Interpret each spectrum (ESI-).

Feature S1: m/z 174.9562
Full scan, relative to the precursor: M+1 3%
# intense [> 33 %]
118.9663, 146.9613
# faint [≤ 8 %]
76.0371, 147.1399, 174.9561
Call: Likely inorganic or metal-containing ion. This scan alone may not settle the call. RT = 1.7 min Collision energy 40.

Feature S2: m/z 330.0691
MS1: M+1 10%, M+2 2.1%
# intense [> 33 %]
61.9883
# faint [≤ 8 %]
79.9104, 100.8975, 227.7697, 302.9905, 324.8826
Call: No confident formula. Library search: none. RT = 1.7 min Collision energy 40.

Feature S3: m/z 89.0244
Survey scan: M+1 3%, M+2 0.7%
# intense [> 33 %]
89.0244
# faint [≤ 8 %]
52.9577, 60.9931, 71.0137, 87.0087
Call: [M-H]- of C3H6O3; a weak lead is Dihydroxyacetone, O=C(CO)CO or something close to it. RT = 1.8 min Collision energy 40.
Annotated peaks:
- 60.9931 CHO3- (loss of C2H4)
- 71.0137 C3H3O2- (loss of H2O)
- 89.0244 precursor
Chance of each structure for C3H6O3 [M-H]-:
- Dihydroxyacetone, O=C(CO)CO, p=0.47
- Lactic acid, CC(O)C(=O)O, p=0.19
- Glyceraldehyde, O=CC(O)CO, p=0.11
- something else, p=0.23

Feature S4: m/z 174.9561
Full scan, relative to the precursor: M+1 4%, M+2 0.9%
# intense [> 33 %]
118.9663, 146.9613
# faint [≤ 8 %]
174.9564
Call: Likely inorganic or metal-containing ion. RT = 1.8 min Collision energy 40.

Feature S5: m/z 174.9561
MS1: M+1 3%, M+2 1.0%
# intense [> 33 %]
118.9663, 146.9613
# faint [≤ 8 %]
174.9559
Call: Probably not a sample metabolite as such: calcium adduct ion, CaC3H3O6-. This scan alone may not settle the call. RT = 1.8 min Collision energy 40.

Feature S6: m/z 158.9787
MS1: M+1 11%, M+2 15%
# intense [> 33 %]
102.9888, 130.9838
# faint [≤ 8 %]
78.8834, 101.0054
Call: Probably not a sample metabolite as such: magnesium adduct ion, MgC3H3O6-. This scan alone may not settle the call. RT = 1.9 min Collision energy 40.

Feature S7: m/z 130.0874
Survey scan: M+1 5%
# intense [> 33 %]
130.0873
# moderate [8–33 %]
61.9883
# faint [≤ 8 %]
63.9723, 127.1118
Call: Composition C6H12NO2-; not identified further. RT = 1.9 min Collision energy 40.

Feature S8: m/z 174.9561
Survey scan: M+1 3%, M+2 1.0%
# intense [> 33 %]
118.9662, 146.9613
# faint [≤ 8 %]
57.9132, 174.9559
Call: Likely inorganic or metal-containing ion. RT = 1.9 min Collision energy 40.

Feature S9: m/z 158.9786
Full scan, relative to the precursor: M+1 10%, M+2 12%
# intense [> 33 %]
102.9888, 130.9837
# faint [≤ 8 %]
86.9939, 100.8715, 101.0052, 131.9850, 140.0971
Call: Probably not a sample metabolite as such: magnesium adduct ion, MgC3H3O6-. This scan alone may not settle the call. RT = 1.9 min Collision energy 40.

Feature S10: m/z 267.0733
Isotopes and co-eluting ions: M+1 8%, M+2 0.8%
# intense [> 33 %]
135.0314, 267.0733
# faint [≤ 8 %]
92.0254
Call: [M-H]- of C10H12N4O5; a weak lead is Inosine, O=c1nc[nH]c2c1ncn2C1OC(CO)C(O)C1O or something close to it. RT = 1.9 min Collision energy 40.
Annotated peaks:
- 135.0314 C5H3N4O-
- 267.0733 precursor
Chance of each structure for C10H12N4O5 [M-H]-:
- Allopurinol riboside, OCC1OC(n2ncc3c(O)ncnc32)C(O)C1O, p=0.30
- Inosine, O=c1nc[nH]c2c1ncn2C1OC(CO)C(O)C1O, p=0.16
- 2-(6-hydroxypurin-9-yl)oxane-3,4,5-triol, Oc1ncnc2c1ncn2C1OCC(O)C(O)C1O, p=0.03
- something else, p=0.51

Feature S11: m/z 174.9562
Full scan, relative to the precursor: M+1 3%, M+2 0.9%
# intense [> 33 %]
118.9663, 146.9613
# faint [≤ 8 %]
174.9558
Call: Likely inorganic or metal-containing ion. This scan alone may not settle the call. RT = 2.0 min Collision energy 40.

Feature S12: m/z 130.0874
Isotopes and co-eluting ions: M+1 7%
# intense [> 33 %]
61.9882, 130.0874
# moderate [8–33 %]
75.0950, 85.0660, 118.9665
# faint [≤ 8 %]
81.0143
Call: Composition C6H12NO2-; not identified further. RT = 2.0 min Collision energy 40.

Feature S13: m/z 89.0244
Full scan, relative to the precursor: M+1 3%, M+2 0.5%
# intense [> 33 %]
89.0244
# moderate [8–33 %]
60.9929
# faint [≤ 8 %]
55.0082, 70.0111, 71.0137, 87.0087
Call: [M-H]- of C3H6O3; a weak lead is Dihydroxyacetone, O=C(CO)CO or something close to it. Likely class: Organooxygen compounds. RT = 2.0 min Collision energy 40.
Annotated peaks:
- 60.9929 CHO3- (loss of C2H4)
- 71.0137 C3H3O2- (loss of H2O)
- 89.0244 precursor
Chance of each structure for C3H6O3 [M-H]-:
- Dihydroxyacetone, O=C(CO)CO, p=0.47
- Lactic acid, CC(O)C(=O)O, p=0.08
- Glyceraldehyde, O=CC(O)CO, p=0.07
- something else, p=0.38

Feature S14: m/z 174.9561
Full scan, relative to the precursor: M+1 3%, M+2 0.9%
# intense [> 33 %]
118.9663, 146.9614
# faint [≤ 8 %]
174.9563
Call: Likely inorganic or metal-containing ion. This scan alone may not settle the call. RT = 2.0 min Collision energy 40.

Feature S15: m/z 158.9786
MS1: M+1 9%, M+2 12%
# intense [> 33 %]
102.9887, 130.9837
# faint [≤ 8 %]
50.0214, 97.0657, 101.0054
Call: Probably not a sample metabolite as such: magnesium adduct ion, MgC3H3O6-. This scan alone may not settle the call. RT = 2.0 min Collision energy 40.

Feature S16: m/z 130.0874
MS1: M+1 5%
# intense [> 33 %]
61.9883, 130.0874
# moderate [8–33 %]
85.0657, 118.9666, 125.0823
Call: Composition C6H12NO2-; not identified further. RT = 2.0 min Collision energy 40.

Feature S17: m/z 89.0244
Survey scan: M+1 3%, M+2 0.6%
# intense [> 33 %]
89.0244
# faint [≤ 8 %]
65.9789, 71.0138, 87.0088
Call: Ion C3H5O3-, likely [M-H]- of C3H6O3; structure open. RT = 2.0 min Collision energy 40.

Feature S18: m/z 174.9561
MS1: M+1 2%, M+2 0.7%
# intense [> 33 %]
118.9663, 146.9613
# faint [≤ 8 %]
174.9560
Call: Likely inorganic or metal-containing ion. RT = 2.1 min Collision energy 40.

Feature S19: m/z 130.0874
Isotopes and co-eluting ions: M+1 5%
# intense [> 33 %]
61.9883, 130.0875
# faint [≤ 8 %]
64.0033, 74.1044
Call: Composition C6H12NO2-; not identified further. RT = 2.1 min Collision energy 40.

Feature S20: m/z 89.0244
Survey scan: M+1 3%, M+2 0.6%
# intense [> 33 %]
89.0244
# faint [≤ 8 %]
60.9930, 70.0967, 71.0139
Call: Ion C3H5O3-, likely [M-H]- of C3H6O3; structure open. RT = 2.2 min Collision energy 40.
Annotated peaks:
- 60.9930 CHO3- (loss of C2H4)
- 71.0139 C3H3O2- (loss of H2O)
- 89.0244 precursor
Chance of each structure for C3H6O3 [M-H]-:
- 3-methyloxirane-2,2-diol, CC1OC1(O)O, p=0.27
- Lactic acid, CC(O)C(=O)O, p=0.16
- prop-1-ene-1,1,2-triol, CC(O)=C(O)O, p=0.11
- Dihydroxyacetone, O=C(CO)CO, p=0.10
- something else, p=0.36

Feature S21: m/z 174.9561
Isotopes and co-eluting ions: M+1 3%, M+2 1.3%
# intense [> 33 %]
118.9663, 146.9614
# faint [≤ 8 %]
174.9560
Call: Likely inorganic or metal-containing ion. RT = 2.2 min Collision energy 40.

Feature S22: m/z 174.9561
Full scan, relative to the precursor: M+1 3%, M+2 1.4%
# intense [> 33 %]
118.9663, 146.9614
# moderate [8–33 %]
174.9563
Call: Likely inorganic or metal-containing ion. This scan alone may not settle the call. RT = 2.3 min Collision energy 40.

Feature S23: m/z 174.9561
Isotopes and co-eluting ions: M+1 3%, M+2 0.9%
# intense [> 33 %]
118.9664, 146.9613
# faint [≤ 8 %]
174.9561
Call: Likely inorganic or metal-containing ion. This scan alone may not settle the call. RT = 2.3 min Collision energy 40.

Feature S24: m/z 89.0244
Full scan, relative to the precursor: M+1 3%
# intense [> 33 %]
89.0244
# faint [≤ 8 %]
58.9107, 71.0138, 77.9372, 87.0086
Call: [M-H]- of C3H6O3; a weak lead is Dihydroxyacetone, O=C(CO)CO or something close to it. RT = 2.3 min Collision energy 40.

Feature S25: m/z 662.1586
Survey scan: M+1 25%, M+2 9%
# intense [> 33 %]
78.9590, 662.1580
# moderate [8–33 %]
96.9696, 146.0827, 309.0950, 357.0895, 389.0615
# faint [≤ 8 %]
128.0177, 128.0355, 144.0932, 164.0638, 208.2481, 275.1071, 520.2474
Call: No confident formula. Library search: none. RT = 2.3 min Collision energy 40.

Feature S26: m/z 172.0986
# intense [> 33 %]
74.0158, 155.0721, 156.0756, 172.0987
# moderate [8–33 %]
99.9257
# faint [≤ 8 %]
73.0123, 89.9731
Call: Losses from the precursor: NH3 to 155.0721. No confident formula. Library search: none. RT = 2.4 min Collision energy 40.

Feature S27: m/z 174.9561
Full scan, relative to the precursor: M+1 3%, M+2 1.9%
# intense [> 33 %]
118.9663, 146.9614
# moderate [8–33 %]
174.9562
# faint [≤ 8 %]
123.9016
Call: Likely inorganic or metal-containing ion. RT = 2.4 min Collision energy 40.

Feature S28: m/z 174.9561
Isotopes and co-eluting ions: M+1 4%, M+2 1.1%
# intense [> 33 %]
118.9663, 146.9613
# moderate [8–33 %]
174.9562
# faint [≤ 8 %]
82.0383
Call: Likely inorganic or metal-containing ion. RT = 2.4 min Collision energy 40.

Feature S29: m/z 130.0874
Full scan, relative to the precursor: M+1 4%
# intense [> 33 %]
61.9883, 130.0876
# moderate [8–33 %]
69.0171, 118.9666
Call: Composition C6H12NO2-; not identified further. RT = 2.5 min Collision energy 40.

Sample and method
Source: Mus musculus
Mass spectrometer: Thermo Q Exactive HF hybrid Orbitrap
Method: negative mode, BEH C18
Material: brown adipose tissue
Time: 2 days
Genotype: wild type
Treatment: cold exposure 4 C
Title: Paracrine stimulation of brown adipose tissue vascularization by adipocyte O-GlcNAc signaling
